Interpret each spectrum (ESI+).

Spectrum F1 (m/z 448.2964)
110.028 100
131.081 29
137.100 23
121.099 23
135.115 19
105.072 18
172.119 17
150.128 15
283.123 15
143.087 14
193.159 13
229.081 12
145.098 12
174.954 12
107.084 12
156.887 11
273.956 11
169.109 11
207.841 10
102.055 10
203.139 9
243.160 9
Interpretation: Fragments with one fitting formula: 172.119 C6H14N5O+, 169.109 C7H13N4O+, 150.128 C10H16N+, 102.055 C4H8NO2+. Formula: undetermined. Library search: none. tR 1586 s.

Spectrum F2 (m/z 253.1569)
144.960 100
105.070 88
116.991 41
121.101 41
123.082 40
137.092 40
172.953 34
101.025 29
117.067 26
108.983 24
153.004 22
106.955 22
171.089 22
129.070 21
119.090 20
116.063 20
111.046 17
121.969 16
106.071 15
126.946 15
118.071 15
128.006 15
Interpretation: Fragments with one fitting formula: 129.070 C10H9+, 121.101 C9H13+, 105.070 C8H9+. Formula: undetermined. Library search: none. tR 1587 s.

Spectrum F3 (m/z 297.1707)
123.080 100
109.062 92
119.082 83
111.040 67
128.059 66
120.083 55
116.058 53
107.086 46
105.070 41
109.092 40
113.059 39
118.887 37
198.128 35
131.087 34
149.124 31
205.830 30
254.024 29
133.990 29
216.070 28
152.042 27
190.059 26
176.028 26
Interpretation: Fragments with one fitting formula: 119.082 C4H11N2O2+, 107.086 C8H11+, 105.070 C8H9+. Formula: undetermined. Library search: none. tR 1590 s.

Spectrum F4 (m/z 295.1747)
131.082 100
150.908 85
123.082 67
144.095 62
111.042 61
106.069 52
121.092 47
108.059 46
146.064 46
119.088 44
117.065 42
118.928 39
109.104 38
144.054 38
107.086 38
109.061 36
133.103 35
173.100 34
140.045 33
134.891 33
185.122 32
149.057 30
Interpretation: Fragments with one fitting formula: 131.082 C5H11N2O2+, 107.086 C8H11+. Formula: undetermined. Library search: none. tR 1597 s.

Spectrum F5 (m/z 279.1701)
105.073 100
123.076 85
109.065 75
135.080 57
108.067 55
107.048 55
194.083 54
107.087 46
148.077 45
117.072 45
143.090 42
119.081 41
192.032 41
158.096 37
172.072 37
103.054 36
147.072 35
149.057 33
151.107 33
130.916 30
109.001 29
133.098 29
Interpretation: Fragments with one fitting formula: 158.096 C11H12N+, 109.065 C7H9O+. Formula: undetermined. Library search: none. tR 1603 s.

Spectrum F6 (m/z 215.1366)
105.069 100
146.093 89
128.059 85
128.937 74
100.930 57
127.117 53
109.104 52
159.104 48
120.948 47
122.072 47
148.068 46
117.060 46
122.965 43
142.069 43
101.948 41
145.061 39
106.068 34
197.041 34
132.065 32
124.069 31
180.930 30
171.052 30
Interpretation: Formula: undetermined. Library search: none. tR 1614 s.

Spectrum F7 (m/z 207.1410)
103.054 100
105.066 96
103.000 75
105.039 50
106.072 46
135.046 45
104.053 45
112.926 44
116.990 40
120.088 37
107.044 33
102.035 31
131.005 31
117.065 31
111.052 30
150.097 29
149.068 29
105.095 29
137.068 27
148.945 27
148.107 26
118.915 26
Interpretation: Formula: undetermined. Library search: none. tR 1625 s.

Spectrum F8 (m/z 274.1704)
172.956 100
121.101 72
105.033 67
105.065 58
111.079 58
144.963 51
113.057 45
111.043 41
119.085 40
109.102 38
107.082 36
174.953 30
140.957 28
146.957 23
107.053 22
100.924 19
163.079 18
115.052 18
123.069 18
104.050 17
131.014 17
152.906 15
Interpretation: Fragments with one fitting formula: 107.082 C3H11N2O2+. Formula: undetermined. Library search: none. tR 1643 s.

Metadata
Listed for the study as a whole: rat, mouse
Mass spectrometer: 6530 QTOF/MS
Preparation in this study: Plasma samples from orally dosed animals analysed by LC-MS/MS on an Agilent 6530 QTOF.
Material: plasma
Time: 1 h
Project: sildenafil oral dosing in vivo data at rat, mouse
